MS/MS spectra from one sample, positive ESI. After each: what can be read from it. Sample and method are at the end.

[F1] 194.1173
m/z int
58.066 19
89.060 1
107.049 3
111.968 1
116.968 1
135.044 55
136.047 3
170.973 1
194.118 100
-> Tentatively (4-carboxyphenyl)methyl-trimethylazanium, C[N+](C)(C)Cc1ccc(C(=O)O)cc1 (C11H16NO2, [M]+). (p = 0.58). Retention 4.3 min.
Peaks: m/z 58.066 C3H8N+ | m/z 107.049 C7H7O+ | m/z 135.044 C8H7O2+ | m/z 194.118 C11H16NO2+ precursor
Possible structures for C11H16NO2 [M]+ (probability): 0.58 (4-carboxyphenyl)methyl-trimethylazanium, C[N+](C)(C)Cc1ccc(C(=O)O)cc1 | 0.06 (3-carboxyphenyl)methyl-trimethylazanium, C[N+](C)(C)Cc1cccc(C(=O)O)c1 | 0.36 not listed

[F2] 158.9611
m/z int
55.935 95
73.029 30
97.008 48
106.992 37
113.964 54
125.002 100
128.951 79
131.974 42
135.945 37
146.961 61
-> Reads as inorganic or metal-containing ion. (p = 0.80). Retention 4.3 min.

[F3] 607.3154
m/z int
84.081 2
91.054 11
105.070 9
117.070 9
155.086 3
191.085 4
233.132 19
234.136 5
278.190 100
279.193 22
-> Tentative composition C33H43N4O7+. A better scan would help confirm this. (p = 0.73). Retention 4.3 min.
Peaks: m/z 91.054 C7H7+ | m/z 105.070 C8H9+ | m/z 117.070 C9H9+ | m/z 233.132 C18H17+ | m/z 278.190 C20H24N+

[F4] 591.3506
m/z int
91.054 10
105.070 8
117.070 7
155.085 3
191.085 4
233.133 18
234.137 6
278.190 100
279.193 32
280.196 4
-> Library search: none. Formula: undetermined. Retention 4.4 min.

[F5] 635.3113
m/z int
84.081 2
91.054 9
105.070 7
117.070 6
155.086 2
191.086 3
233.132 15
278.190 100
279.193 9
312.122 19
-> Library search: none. Formula: undetermined. Retention 4.4 min.

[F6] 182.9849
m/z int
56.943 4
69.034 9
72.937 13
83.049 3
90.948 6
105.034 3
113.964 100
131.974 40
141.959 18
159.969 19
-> Reads as inorganic or metal-containing ion. (p = 0.80). Retention 4.4 min.

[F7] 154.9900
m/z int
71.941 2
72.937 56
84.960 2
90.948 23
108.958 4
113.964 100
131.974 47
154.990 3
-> Reads as inorganic or metal-containing ion. (p = 0.80). Retention 4.4 min.

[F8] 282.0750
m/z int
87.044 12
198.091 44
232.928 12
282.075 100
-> Tentative composition C16H12NO4+. A better scan would help confirm this. (p = 0.79). Retention 4.4 min.
Peaks: m/z 198.091 C13H12NO+ | m/z 282.075 C16H12NO4+ precursor

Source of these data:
Acquired on: Q Exactive
Preparation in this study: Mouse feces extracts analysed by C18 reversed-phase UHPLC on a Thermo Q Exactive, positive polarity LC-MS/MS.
Sample metadata: run type: standard
Title: SEED - Fpr1
Tags: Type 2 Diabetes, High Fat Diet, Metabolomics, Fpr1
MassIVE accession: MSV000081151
